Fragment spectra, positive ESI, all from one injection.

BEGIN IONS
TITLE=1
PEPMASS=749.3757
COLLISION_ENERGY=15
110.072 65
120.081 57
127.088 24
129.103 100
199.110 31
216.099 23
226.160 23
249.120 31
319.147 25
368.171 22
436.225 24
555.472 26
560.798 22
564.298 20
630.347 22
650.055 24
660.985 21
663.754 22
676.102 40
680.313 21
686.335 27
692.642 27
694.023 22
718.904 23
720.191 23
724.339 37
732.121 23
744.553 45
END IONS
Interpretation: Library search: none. No confident formula. Low-mass fragments fit 129.103 C6H13N2O+, 120.081 C8H10N+. The spectrum may be mixed. It comes off at 902 s.

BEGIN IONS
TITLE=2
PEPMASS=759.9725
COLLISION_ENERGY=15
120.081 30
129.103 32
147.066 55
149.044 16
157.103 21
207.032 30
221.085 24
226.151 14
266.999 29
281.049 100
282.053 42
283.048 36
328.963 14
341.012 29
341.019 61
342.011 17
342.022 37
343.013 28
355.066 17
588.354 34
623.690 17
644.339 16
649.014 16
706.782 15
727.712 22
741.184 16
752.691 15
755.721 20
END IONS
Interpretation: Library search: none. No confident formula. Low-mass fragments fit 129.103 C6H13N2O+, 120.081 C8H10N+. The spectrum may be mixed. It comes off at 896 s.

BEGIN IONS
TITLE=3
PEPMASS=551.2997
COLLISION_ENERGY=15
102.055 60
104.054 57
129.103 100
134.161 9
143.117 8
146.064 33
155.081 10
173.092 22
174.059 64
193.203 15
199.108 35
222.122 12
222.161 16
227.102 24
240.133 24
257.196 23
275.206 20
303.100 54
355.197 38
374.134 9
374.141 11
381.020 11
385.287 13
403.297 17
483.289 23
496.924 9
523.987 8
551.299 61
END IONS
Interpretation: Reads as multiply charged ion. Another ion of the same compound would help confirm this. (p = 0.90). It comes off at 913 s.

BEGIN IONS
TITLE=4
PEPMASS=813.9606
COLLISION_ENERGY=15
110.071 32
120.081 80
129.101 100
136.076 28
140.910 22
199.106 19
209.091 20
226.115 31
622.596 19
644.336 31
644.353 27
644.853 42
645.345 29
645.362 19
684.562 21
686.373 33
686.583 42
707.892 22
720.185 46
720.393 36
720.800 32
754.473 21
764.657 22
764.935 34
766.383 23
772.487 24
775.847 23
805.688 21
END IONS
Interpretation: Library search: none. No confident formula. Low-mass fragments fit 120.081 C8H10N+, 110.071 C5H8N3+. The spectrum may be mixed. It comes off at 899 s.

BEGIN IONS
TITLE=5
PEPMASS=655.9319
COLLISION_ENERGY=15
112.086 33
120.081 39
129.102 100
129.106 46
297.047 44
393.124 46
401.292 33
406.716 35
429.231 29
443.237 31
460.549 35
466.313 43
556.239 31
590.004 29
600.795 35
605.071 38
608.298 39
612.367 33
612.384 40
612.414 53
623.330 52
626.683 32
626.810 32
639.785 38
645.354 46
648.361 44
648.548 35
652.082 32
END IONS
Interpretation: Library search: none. No confident formula. Low-mass fragments fit 120.081 C8H10N+, 112.086 C5H10N3+. The spectrum may be mixed. It comes off at 893 s.

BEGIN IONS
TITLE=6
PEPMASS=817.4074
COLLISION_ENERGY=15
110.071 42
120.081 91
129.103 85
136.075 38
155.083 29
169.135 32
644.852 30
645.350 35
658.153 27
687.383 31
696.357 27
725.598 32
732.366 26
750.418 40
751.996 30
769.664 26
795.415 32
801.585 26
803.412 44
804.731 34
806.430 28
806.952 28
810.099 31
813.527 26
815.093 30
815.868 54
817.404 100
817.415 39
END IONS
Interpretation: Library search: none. No confident formula. Low-mass fragments fit 129.103 C6H13N2O+, 120.081 C8H10N+. The spectrum may be mixed. It comes off at 897 s.

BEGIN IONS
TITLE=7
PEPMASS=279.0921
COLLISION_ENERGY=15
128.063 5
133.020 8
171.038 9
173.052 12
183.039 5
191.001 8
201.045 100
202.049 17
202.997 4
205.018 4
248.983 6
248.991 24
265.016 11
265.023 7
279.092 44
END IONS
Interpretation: Ion formula C18H16OP+; adduct and structure open. A better scan would help confirm this. It comes off at 924 s.

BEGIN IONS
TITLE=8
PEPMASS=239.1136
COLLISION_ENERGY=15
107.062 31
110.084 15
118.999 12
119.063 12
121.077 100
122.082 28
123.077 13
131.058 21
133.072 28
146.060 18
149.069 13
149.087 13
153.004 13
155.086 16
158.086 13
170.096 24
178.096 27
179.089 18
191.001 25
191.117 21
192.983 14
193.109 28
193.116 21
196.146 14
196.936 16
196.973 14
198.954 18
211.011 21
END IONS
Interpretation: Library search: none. No confident formula. Neutral losses: CH2O2 to 193.109. Low-mass fragments fit 170.096 C12H12N+. It comes off at 931 s.

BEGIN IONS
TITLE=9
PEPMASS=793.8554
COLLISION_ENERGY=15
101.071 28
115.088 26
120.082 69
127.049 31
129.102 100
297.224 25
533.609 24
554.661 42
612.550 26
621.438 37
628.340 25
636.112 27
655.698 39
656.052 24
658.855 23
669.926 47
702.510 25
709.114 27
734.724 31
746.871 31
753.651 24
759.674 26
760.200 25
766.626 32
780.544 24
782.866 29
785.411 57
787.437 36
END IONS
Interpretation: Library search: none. No confident formula. Low-mass fragments fit 127.049 C5H7N2O2+, 101.071 C4H9N2O+. The spectrum may be mixed. It comes off at 903 s.

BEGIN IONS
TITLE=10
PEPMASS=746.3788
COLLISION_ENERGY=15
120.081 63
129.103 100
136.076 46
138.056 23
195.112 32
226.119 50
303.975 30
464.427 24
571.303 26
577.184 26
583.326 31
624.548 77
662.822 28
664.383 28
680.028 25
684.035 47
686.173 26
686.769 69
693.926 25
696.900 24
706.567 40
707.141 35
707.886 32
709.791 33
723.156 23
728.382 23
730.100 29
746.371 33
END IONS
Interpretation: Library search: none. No confident formula. Low-mass fragments fit 136.076 C8H10NO+, 120.081 C8H10N+. The spectrum may be mixed. It comes off at 908 s.

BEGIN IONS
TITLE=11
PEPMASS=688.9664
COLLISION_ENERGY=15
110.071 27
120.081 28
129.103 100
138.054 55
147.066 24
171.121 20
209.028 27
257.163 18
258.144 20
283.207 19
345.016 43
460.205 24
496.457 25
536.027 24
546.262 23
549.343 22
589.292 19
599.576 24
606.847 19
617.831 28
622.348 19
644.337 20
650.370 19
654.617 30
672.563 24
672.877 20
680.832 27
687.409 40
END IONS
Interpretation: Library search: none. No confident formula. Low-mass fragments fit 129.103 C6H13N2O+, 120.081 C8H10N+, 110.071 C5H8N3+. The spectrum may be mixed. It comes off at 911 s.

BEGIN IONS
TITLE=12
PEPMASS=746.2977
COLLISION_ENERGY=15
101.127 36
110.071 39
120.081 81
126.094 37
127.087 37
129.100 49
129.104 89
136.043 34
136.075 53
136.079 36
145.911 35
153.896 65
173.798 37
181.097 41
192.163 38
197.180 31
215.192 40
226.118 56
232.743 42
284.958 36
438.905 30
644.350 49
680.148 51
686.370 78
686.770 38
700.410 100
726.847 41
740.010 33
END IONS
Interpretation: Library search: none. No confident formula. Low-mass fragments fit 127.087 C6H11N2O+, 120.081 C8H10N+, 110.071 C5H8N3+. The spectrum may be mixed. It comes off at 887 s.

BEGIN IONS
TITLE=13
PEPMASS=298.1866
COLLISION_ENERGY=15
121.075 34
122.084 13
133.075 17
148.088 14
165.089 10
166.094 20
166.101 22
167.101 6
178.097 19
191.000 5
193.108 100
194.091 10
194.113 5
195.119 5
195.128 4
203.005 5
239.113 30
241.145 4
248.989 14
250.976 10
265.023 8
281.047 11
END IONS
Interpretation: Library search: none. No confident formula. Neutral losses: C3H9N to 239.113. Low-mass fragments fit 133.075 C8H9N2+. It comes off at 927 s.

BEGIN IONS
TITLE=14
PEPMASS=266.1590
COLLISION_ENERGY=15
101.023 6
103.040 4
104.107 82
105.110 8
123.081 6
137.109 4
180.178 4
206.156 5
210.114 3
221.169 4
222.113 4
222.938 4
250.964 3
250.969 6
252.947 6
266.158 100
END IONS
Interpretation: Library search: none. Candidate ion formulas, none certain: C11H24NO6+ 0.44. Neutral losses: C6H10O5 to 104.107. Low-mass fragments fit 123.081 C8H11O+, 104.107 C5H14NO+. It comes off at 915 s.

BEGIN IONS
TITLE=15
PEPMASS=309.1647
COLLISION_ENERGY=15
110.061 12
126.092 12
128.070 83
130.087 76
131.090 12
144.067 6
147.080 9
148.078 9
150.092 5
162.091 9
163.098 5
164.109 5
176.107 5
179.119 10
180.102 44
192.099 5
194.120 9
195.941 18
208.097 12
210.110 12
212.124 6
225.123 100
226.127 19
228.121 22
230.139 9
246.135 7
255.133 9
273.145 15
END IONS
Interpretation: [M+H]+ of C12H24N2O7; probably fructosyl-lysine, NC(CCCCNCC(=O)C(O)C(O)C(O)CO)C(=O)O or a near isomer. (p = 0.74). It comes off at 893 s.
Structure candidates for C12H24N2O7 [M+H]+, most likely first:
fructosyl-lysine, NC(CCCCNCC(=O)C(O)C(O)C(O)CO)C(=O)O, p=41%
NC(CCCCNC(C=O)C(O)C(O)C(O)CO)C(=O)O, p=4%
8,12-diamino-1,2,3,4,6-pentahydroxydodecane-5,7-dione, NCCCCC(N)C(=O)C(O)C(=O)C(O)C(O)C(O)CO, p=3%
NC(CCCCNCC1(O)OCC(O)C(O)C1O)C(=O)O, p=3%
NC(CCCCNC(=C(O)C(O)CCO)C(O)O)C(=O)O, p=3%
something else, p=46%
Peak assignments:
110.061: C6H8NO+
126.092: C7H12NO+
128.070: C6H10NO2+
130.087: C6H12NO2+
147.080: C10H11O+
150.092: C9H12NO+
162.091: C10H12NO+
176.107: C11H14NO+
180.102: C10H14NO2+
208.097: C11H14NO3+
225.123: C11H17N2O3+
230.139: C11H20NO4+
246.135: C11H20NO5+
255.133: C12H19N2O4+
273.145: C12H21N2O5+

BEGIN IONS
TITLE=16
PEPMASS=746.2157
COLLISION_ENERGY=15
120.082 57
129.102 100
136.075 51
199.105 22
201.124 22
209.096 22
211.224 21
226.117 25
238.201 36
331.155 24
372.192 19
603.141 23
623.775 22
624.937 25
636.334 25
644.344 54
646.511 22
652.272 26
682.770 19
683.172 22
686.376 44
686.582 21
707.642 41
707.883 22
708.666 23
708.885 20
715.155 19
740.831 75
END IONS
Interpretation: Reads as multiply charged ion. Another ion of the same compound would help confirm this. (p = 0.90) The spectrum may be mixed. It comes off at 905 s.

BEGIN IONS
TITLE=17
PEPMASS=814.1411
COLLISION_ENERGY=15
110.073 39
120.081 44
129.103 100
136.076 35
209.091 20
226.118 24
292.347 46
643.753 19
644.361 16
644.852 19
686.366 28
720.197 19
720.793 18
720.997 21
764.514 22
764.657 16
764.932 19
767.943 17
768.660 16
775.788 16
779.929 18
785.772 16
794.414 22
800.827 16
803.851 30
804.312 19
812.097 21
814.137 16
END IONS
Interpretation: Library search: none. No confident formula. Low-mass fragments fit 136.076 C8H10NO+, 129.103 C6H13N2O+, 120.081 C8H10N+. The spectrum may be mixed. It comes off at 905 s.

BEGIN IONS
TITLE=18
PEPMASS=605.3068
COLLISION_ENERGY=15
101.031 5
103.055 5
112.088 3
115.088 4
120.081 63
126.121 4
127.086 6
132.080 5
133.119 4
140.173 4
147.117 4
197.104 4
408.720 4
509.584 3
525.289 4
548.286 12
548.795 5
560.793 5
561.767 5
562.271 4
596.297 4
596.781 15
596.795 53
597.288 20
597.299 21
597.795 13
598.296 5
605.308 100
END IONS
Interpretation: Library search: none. No confident formula. Low-mass fragments fit 147.117 C11H15+, 120.081 C8H10N+, 103.055 C8H7+. It comes off at 904 s.

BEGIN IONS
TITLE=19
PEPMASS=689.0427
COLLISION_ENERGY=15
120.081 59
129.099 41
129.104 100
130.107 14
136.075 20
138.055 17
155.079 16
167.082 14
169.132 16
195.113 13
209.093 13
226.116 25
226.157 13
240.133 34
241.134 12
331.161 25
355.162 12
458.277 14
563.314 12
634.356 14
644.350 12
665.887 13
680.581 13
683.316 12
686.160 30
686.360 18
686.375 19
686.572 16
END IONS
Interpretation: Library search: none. No confident formula. Low-mass fragments fit 138.055 C7H8NO2+, 120.081 C8H10N+. The spectrum may be mixed. It comes off at 894 s.

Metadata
Instrument: Waters SYNAPT G2-S
